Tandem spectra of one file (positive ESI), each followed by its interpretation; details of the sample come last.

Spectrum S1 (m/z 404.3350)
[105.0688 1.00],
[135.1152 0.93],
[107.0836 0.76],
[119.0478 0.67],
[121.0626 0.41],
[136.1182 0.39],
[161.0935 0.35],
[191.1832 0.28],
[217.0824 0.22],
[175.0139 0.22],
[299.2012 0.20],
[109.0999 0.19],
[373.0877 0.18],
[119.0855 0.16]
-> Tentative composition C22H46NO5+. A better scan would help confirm this. Eluted at 411 s. Energy setting: 30.

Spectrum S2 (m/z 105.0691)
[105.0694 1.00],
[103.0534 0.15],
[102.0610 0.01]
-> The ion is C8H9+. May be an in-source fragment. Eluted at 402 s. Energy setting: 6.

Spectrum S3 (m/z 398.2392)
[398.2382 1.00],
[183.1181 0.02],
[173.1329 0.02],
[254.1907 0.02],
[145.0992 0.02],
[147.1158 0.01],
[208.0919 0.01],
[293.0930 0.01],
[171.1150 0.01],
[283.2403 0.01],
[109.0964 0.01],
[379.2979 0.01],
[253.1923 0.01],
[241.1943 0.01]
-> The ion is C21H33N3NaO3+. Another ion of the same compound would help confirm this. Eluted at 404 s. Energy setting: 29.4.

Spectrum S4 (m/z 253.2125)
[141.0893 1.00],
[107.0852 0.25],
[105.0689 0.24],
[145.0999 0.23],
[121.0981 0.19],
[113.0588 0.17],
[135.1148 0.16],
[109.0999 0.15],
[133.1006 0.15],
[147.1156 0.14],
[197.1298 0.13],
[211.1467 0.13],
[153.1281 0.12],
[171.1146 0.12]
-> No formula scored well. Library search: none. Eluted at 423 s. Energy setting: 18.

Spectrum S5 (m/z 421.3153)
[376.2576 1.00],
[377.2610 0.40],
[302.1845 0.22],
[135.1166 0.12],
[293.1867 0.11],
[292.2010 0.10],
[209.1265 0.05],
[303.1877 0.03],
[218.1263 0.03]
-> Neutral losses: C2H7N to 376.2576. By mass alone: 135.1166 C10H15+. No formula scored well. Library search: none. Eluted at 426 s. Energy setting: 31.

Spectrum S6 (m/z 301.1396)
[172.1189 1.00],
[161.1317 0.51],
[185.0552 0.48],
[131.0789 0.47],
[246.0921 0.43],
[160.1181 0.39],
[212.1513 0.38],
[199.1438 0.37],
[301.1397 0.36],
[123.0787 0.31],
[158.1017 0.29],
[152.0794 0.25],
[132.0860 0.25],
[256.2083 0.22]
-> Tentative composition C16H22NaO4+. A better scan would help confirm this. Much of the strong signal is not assigned to this ion. Eluted at 426 s. Energy setting: 22.

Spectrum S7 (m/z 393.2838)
[376.2561 1.00] = C21H34N3O3+ (loss of NH3),
[377.2596 0.24],
[302.1834 0.23],
[209.1279 0.11] = C11H17N2O2+,
[293.1848 0.10] = C16H25N2O3+,
[292.1995 0.08] = C16H26N3O2+,
[207.1099 0.06],
[358.2487 0.05],
[275.1727 0.04],
[303.1884 0.04]
-> C21H37N4O3+; most likely C21H33N3O3 as [M+NH4]+. No structure assigned. Class: Benzene and substituted derivatives. (p = 0.89). Eluted at 411 s. Energy setting: 29.
Ranked candidates for C21H33N3O3 [M+NH4]+: CC(C)(C)C(=O)Nc1cc(NC(=O)C(C)(C)C)cc(NC(=O)C(C)(C)C)c1 (0.54); N-[3,5-bis(2-methylbutanoylamino)phenyl]-2-methylbutanamide, CCC(C)C(=O)Nc1cc(NC(=O)C(C)CC)cc(NC(=O)C(C)CC)c1 (0.05); not listed (0.41)

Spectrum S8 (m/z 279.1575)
[149.0228 1.00] = C8H5O3+
-> C16H23O4+; most likely C16H22O4 as [M+H]+. No structure assigned. (p = 0.83). Eluted at 427 s. Energy setting: 20.
Ranked candidates for C16H22O4 [M+H]+: Dibutyl phthalate, CCCCOC(=O)c1ccccc1C(=O)OCCCC (0.37); Diisobutyl phthalate, CC(C)COC(=O)c1ccccc1C(=O)OCC(C)C (0.04); not listed (0.59)

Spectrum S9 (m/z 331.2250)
[109.0643 1.00] = C7H9O+,
[110.0675 0.21],
[129.0676 0.14],
[331.2260 0.13] = C21H31O3+ precursor,
[163.1111 0.12] = C11H15O+,
[123.0792 0.11] = C8H11O+,
[253.1915 0.11],
[185.1309 0.11] = C14H17+,
[271.2044 0.09] = C19H27O+ (loss of C2H4O2),
[145.0993 0.08] = C11H13+,
[119.0850 0.08] = C9H11+,
[147.1167 0.08] = C11H15+,
[171.1134 0.08],
[187.1472 0.07] = C14H19+
-> [M+H]+ of C21H30O3; best candidate, uncertain: hydroxyprogesterone, CC(=O)C1(O)CCC2C3CCC4=CC(=O)CCC4(C)C3CCC21C. (p = 0.53). Eluted at 411 s. Energy setting: 24.
Ranked candidates for C21H30O3 [M+H]+: hydroxyprogesterone, CC(=O)C1(O)CCC2C3CCC4=CC(=O)CCC4(C)C3CCC21C (0.53); 16alpha-hydroxyprogesterone, CC(=O)C1C(O)CC2C3CCC4=CC(=O)CCC4(C)C3CCC21C (0.11); CC(=O)C1CCC2(O)C3CCC4=CC(=O)CCC4(C)C3CCC12C (0.05); CC(=O)C1(O)CC(C)C2C3CCC4=CC(=O)CCC4C3CCC21C (0.05); 15beta-Hydroxyprogesterone, CC(=O)C1CC(O)C2C3CCC4=CC(=O)CCC4(C)C3CCC12C (0.03); not listed (0.23)

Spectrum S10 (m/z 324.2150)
[149.0219 1.00] = C8H5O3+,
[113.9732 0.08],
[220.1452 0.05],
[177.1254 0.05] = C12H17O+,
[200.0486 0.05],
[150.0235 0.04],
[121.0262 0.04],
[291.1153 0.03]
-> Tentatively Dipentyl phthalate, CCCCCOC(=O)c1ccccc1C(=O)OCCCCC or a related isomer (C18H26O4, [M+NH4]+). (p = 0.63). Eluted at 427 s. Energy setting: 23.
Ranked candidates for C18H26O4 [M+NH4]+: Dipentyl phthalate, CCCCCOC(=O)c1ccccc1C(=O)OCCCCC (0.43); not listed (0.57)

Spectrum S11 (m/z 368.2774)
[144.1006 1.00] = C7H14NO2+,
[123.1154 0.88] = C9H15+,
[133.1011 0.69] = C10H13+,
[107.0836 0.57],
[368.2733 0.41] = C21H38NO4+ precursor,
[111.1147 0.35],
[189.1615 0.31],
[123.0787 0.27] = C8H11O+,
[163.1426 0.26],
[141.0894 0.25] = C8H13O2+,
[109.1001 0.24] = C8H13+,
[207.1738 0.20] = C14H23O+,
[137.0911 0.20],
[148.1227 0.16] = C11H16+•
-> The ion is C21H38NO4+. A better scan would help confirm this. (p = 0.97). Eluted at 414 s. Energy setting: 27.

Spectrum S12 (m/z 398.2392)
[398.2391 1.00] = C21H33N3NaO3+ precursor,
[119.0871 0.06],
[107.0852 0.03] = C8H11+,
[161.1295 0.03],
[234.0603 0.03],
[255.2059 0.03],
[243.1671 0.02] = C10H24N2NaO3+,
[271.2039 0.02] = C19H27O+,
[140.1128 0.01],
[382.2055 0.01],
[159.1149 0.01] = C12H15+,
[122.0577 0.01] = C5H9NNaO+,
[271.2452 0.01],
[253.1903 0.01]
-> The ion is C21H33N3NaO3+. Another ion of the same compound would help confirm this. (p = 0.95). Eluted at 414 s. Energy setting: 29.4.

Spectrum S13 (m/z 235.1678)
[235.1673 1.00] = C15H23O2+ precursor,
[179.1059 0.40] = C11H15O2+ (loss of C4H8),
[180.1062 0.07],
[107.0840 0.03] = C8H11+,
[123.0439 0.03] = C7H7O2+,
[153.0887 0.03],
[190.1594 0.02],
[189.1230 0.02],
[133.1000 0.02] = C10H13+,
[151.0745 0.02] = C9H11O2+ (loss of C6H12),
[110.0954 0.02],
[166.1582 0.02],
[177.0888 0.02],
[163.0729 0.02]
-> The ion is C15H23O2+. A better scan would help confirm this. (p = 0.97). Eluted at 401 s. Energy setting: 16.

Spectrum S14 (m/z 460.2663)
[119.0848 1.00] = C9H11+,
[135.0798 0.23] = C9H11O+,
[107.0840 0.09] = C8H11+,
[120.0880 0.06],
[147.0649 0.05] = C6H11O4+,
[129.0540 0.04] = C6H9O3+,
[221.0126 0.03],
[108.0893 0.03]
-> Tentative composition C26H38NO6+. A better scan would help confirm this. (p = 0.70). Eluted at 411 s. Energy setting: 34.

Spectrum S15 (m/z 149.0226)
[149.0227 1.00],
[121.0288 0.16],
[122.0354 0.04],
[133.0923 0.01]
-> The ion is C8H5O3+. May be an in-source fragment. Eluted at 429 s. Energy setting: 9.

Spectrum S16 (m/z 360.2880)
[109.0646 1.00] = C7H9O+,
[315.2270 0.30],
[159.1157 0.26] = C12H15+,
[197.1486 0.25],
[109.0997 0.24] = C8H13+,
[173.1300 0.20],
[114.9717 0.14],
[175.1475 0.14] = C13H19+,
[316.2337 0.12],
[136.0172 0.12],
[119.0475 0.10] = C8H7O+,
[121.1008 0.10] = C9H13+,
[127.0703 0.09],
[127.1061 0.08]
-> Tentative composition C23H38NO2+. (p = 0.82). Eluted at 414 s. Energy setting: 26.

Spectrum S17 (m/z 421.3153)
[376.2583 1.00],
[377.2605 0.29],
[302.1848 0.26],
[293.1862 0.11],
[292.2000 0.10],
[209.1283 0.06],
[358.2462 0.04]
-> Neutral losses: C2H7N to 376.2583. Formula candidates: C23H41N4O3+ (score 0.47, explains 58%). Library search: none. Eluted at 404 s. Energy setting: 31.

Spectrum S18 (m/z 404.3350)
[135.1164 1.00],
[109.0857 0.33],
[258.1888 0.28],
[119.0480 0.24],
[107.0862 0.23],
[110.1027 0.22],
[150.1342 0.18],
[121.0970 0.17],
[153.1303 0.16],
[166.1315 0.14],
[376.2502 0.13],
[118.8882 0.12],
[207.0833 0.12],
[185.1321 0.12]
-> Tentative composition C22H46NO5+. A better scan would help confirm this. Much of the strong signal is not assigned to this ion. Eluted at 420 s. Energy setting: 30.

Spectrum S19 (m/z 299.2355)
[281.2246 1.00] = C21H29+ (loss of H2O),
[161.1305 0.77] = C12H17+,
[299.2348 0.72] = C21H31O+ precursor,
[171.1156 0.61] = C13H15+,
[107.0842 0.47] = C8H11+,
[159.1151 0.45] = C12H15+,
[121.1010 0.42] = C9H13+,
[225.1604 0.40],
[147.1159 0.40] = C11H15+,
[131.0835 0.37],
[109.1015 0.36] = C8H13+,
[105.0695 0.32] = C8H9+,
[133.1000 0.32] = C10H13+,
[197.1314 0.31] = C15H17+
-> [M+H-H2O]+ of C21H32O2; best candidate, uncertain: pregnenolone, CC(=O)C1CCC2C3CC=C4CC(O)CCC4(C)C3CCC12C. (p = 0.65). Eluted at 411 s. Energy setting: 21.
Ranked candidates: pregnenolone, CC(=O)C1CCC2C3CC=C4CC(O)CCC4(C)C3CCC12C as [M+H-H2O]+ (0.65); CC(=O)C1CCC2C3C=CC4=CCCCC4(C)C3CCC12C as [M+H]+ (0.16); not listed (0.19)

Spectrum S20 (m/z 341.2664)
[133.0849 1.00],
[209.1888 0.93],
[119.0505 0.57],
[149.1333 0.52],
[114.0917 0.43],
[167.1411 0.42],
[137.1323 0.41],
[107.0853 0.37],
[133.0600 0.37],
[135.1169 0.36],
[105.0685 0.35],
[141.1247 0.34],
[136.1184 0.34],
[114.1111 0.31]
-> Tentative composition C20H37O4+. Eluted at 420 s. Energy setting: 25.

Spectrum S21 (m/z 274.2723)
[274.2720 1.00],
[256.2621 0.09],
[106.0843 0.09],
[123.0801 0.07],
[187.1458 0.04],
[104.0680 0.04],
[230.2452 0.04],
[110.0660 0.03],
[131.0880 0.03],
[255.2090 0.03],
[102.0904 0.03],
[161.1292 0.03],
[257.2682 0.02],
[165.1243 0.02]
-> Tentative composition C16H36NO2+. Eluted at 417 s. Energy setting: 19.

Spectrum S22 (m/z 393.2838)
[376.2560 1.00] = C21H34N3O3+ (loss of NH3),
[377.2590 0.22],
[302.1838 0.17],
[292.1993 0.13] = C16H26N3O2+,
[209.1264 0.06] = C11H17N2O2+,
[293.1830 0.05] = C16H25N2O3+,
[219.1104 0.04] = C12H15N2O2+,
[293.2066 0.03]
-> C21H37N4O3+; most likely C21H33N3O3 as [M+NH4]+. No structure assigned. (p = 0.89). Eluted at 420 s. Energy setting: 29.
Ranked candidates for C21H33N3O3 [M+NH4]+: CC(C)(C)C(=O)Nc1cc(NC(=O)C(C)(C)C)cc(NC(=O)C(C)(C)C)c1 (0.54); N-[3,5-bis(2-methylbutanoylamino)phenyl]-2-methylbutanamide, CCC(C)C(=O)Nc1cc(NC(=O)C(C)CC)cc(NC(=O)C(C)CC)c1 (0.05); not listed (0.41)

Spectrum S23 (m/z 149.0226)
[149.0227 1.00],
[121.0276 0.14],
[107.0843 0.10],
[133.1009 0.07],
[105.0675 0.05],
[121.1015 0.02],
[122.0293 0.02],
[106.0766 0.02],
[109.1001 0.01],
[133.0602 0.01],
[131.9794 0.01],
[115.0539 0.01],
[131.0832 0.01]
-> Tentative composition C8H5O3+. Eluted at 407 s. Energy setting: 9.

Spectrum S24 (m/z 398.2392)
[398.2393 1.00] = C21H33N3NaO3+ precursor,
[173.1304 0.03] = C13H17+,
[162.1030 0.03] = C11H14O+•,
[121.0984 0.02],
[252.1787 0.02],
[151.1087 0.01] = C8H16NaO+,
[287.0627 0.01],
[143.0842 0.01] = C11H11+,
[187.1459 0.01],
[383.2145 0.01] = C20H30N3NaO3+•,
[107.0880 0.01],
[145.0991 0.01],
[157.0985 0.01],
[147.1154 0.01] = C11H15+
-> [M+Na]+ of C21H33N3O3; best candidate, uncertain: CC(C)(C)C(=O)Nc1cc(NC(=O)C(C)(C)C)cc(NC(=O)C(C)(C)C)c1. Another ion of the same compound would help confirm this. (p = 0.61). Eluted at 427 s. Energy setting: 29.4.

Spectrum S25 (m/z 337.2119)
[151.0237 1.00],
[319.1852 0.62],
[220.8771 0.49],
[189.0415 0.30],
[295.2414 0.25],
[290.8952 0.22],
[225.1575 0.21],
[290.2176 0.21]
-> The ion is C21H30NaO2+. Another ion of the same compound would help confirm this. Much of the strong signal is not assigned to this ion. Eluted at 427 s. Energy setting: 25.

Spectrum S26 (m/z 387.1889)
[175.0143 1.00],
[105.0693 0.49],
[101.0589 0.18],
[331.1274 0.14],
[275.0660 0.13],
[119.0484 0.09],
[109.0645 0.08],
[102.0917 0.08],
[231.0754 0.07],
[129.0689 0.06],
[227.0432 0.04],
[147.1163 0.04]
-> Neutral losses: C4H8 to 331.1274. By mass alone: 129.0689 C10H9+, 109.0645 C7H9O+, 105.0693 C8H9+. No formula scored well. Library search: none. Eluted at 405 s. Energy setting: 29.

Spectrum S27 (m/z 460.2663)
[119.0845 1.00] = C9H11+,
[135.0797 0.46] = C9H11O+,
[107.0839 0.21] = C8H11+,
[120.0871 0.11],
[136.0837 0.10],
[400.1830 0.07],
[219.0976 0.07],
[151.0836 0.06],
[105.0683 0.06] = C8H9+,
[103.0772 0.06],
[108.0875 0.05],
[458.2851 0.05],
[141.0919 0.05],
[399.2427 0.04]
-> The ion is C26H38NO6+. A better scan would help confirm this. (p = 0.93). Eluted at 421 s. Energy setting: 34.

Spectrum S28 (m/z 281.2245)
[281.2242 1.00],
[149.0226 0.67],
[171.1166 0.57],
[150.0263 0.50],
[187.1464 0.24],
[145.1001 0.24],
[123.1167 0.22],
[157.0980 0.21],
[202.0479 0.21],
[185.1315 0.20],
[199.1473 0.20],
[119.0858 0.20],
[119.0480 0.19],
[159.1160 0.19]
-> The ion is C21H29+. Another ion of the same compound would help confirm this. Eluted at 408 s. Energy setting: 20.

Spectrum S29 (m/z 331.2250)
[109.0639 1.00] = C7H9O+,
[313.2108 0.17],
[159.1154 0.11] = C12H15+,
[123.0793 0.10] = C8H11O+,
[151.1088 0.07],
[143.0832 0.07],
[145.1002 0.07] = C11H13+,
[171.1172 0.07],
[295.2033 0.07] = C21H27O+ (loss of 2 H2O),
[187.1495 0.06],
[177.1257 0.06] = C12H17O+,
[131.0829 0.06],
[135.1170 0.05],
[270.1952 0.05]
-> [M+H]+ of C21H30O3; probably hydroxyprogesterone, CC(=O)C1(O)CCC2C3CCC4=CC(=O)CCC4(C)C3CCC21C or a near isomer. A better scan would help confirm this. (p = 0.76). Eluted at 420 s. Energy setting: 24.
Ranked candidates for C21H30O3 [M+H]+: hydroxyprogesterone, CC(=O)C1(O)CCC2C3CCC4=CC(=O)CCC4(C)C3CCC21C (0.41); 21-hydroxyprogesterone64-85-7, CC12CCC(=O)C=C1CCC1C2CCC2(C)C(C(=O)CO)CCC12 (0.13); CCC12CCC3C4CCC(=O)C=C4CCC3C1CCC2C(=O)CO (0.08); CC12CCC(=O)C=C1CCC1C2CCC2(C)C1CCC21OC1(C)O (0.08); 16alpha-hydroxyprogesterone, CC(=O)C1C(O)CC2C3CCC4=CC(=O)CCC4(C)C3CCC21C (0.06); not listed (0.24)

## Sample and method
Source: Homo sapiens
Mass spectrometer: Agilent 6550 QTOF
Material: follicular fluid
Method: RPLC positive mode
Sample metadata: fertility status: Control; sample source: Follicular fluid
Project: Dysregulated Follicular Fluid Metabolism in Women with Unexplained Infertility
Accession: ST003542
